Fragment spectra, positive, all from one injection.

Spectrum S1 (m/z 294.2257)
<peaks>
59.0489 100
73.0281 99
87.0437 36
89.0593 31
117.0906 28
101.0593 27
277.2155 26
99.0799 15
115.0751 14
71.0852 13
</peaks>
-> C14H32NO5+; most likely C14H28O5 as [M+NH4]+. No structure assigned. Confidence 0.82. Elutes at 21.7 min.

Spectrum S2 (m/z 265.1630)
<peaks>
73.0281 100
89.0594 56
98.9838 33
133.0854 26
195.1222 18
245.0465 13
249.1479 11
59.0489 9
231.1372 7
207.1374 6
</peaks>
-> C12H25O6+; most likely C12H24O6 as [M+H]+. No structure assigned. Confidence 0.78. Elutes at 21.8 min.

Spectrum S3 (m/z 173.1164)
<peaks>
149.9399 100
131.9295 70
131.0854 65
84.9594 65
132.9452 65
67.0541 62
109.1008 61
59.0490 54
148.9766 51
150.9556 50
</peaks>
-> Fragments: 109.1008 C8H13+, 67.0541 C5H7+, 59.0490 C3H7O+. Best ion formula, uncertain: C9H17O3+. Elutes at 21.8 min.

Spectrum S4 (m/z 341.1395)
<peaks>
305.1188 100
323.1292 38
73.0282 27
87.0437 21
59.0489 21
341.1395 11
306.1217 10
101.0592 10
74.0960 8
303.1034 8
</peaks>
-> Candidate ion formulas, none certain: C19H22N2O2P+, score 0.46. Neutral losses: H2O to 323.1292, 2 H2O to 305.1188. Low-mass fragments fit 101.0592 C5H9O2+, 87.0437 C4H7O2+, 74.0960 C4H12N+, 73.0282 C3H5O2+, 59.0489 C3H7O+. Elutes at 21.6 min.

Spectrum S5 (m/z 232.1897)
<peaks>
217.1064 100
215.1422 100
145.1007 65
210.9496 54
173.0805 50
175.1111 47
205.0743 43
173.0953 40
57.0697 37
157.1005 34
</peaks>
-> Best ion formula, uncertain: C12H26NO3+. Much of the strong signal is not assigned to this ion. Elutes at 21.4 min.

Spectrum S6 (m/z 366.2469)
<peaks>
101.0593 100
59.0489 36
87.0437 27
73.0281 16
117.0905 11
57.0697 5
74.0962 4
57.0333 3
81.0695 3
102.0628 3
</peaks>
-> Fragment formulas: 101.0593 C5H9O2+, 87.0437 C4H7O2+, 73.0281 C3H5O2+, 59.0489 C3H7O+. C17H36NO7+; most likely C17H32O7 as [M+NH4]+. No structure assigned. Confidence 0.80. Elutes at 21.4 min.

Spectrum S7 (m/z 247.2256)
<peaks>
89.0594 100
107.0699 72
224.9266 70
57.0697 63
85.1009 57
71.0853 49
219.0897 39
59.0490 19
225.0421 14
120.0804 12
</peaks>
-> Low-mass fragments fit 107.0699 C4H11O3+, 89.0594 C4H9O2+, 85.1009 C6H13+, 71.0853 C5H11+, 59.0490 C3H7O+, 57.0697 C4H9+. Commonly read as 89.0594 (polyethylene glycol unit), though other structures fit. Elutes at 21.5 min.

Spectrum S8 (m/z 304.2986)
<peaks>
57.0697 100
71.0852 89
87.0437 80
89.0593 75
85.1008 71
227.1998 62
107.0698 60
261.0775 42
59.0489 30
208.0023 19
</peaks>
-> Best ion formula, uncertain: C21H38N+. This spectrum alone may not be enough to confirm it. Much of the strong signal is not assigned to this ion. Elutes at 21.8 min.

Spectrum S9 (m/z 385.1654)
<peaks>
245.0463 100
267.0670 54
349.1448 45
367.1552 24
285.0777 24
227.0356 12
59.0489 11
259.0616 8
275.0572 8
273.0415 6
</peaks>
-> Candidate ion formulas, none certain: C20H22FN4O3+, score 0.39; C22H26ClN2O2+, score 0.16. Neutral losses: H2O to 367.1552, 2 H2O to 349.1448. Low-mass fragments fit 59.0489 C3H7O+. Elutes at 21.8 min.

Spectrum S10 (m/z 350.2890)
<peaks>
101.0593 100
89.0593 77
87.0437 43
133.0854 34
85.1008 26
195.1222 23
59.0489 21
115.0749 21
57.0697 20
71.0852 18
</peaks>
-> C18H40NO5+; most likely C18H36O5 as [M+NH4]+. No structure assigned. Confidence 0.87. Elutes at 21.4 min.
Possible structures for C18H36O5 [M+NH4]+ (probability): 2-[2-(2-hydroxyethoxy)ethoxy]ethyl dodecanoate, CCCCCCCCCCCC(=O)OCCOCCOCCO 0.23; none of these 0.77

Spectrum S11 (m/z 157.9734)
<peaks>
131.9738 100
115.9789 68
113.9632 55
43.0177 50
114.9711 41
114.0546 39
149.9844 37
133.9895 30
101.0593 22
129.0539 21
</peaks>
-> Unknown. Elutes at 21.4 min.

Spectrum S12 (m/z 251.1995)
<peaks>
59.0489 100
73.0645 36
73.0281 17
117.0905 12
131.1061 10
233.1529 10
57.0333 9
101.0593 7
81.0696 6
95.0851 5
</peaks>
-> Assigned ions: 131.1061 C7H15O2+, 117.0905 C6H13O2+, 73.0645 C4H9O+, 73.0281 C3H5O2+, 59.0489 C3H7O+, 57.0333 C3H5O+. C16H27O2+; most likely C16H26O2 as [M+H]+. No structure assigned. Confidence 0.78. Elutes at 21.6 min.

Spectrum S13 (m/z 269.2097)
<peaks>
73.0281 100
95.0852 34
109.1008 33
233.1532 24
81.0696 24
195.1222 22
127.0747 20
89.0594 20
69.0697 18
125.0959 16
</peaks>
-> C16H29O3+; most likely C16H28O3 as [M+H]+. No structure assigned. Confidence 0.78. Elutes at 21.6 min.

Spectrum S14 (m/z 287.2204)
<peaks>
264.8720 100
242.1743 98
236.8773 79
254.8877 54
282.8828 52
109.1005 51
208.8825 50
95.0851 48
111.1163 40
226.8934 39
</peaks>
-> Peaks explained: 111.1163 C8H15+, 109.1005 C8H13+, 95.0851 C7H11+. C16H31O4+; most likely C16H30O4 as [M+H]+. No structure assigned. Much of the strong signal is not assigned to this ion. Elutes at 21.6 min.

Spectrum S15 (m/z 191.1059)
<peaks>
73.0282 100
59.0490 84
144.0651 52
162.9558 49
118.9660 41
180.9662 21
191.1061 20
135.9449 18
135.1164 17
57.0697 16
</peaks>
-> Composition C12H15O2+; not identified further. Elutes at 21.8 min.

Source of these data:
Species: Archangium primigenium
Acquired on: Orbitrap Fusion
Method: Orbitrap Fusion
Data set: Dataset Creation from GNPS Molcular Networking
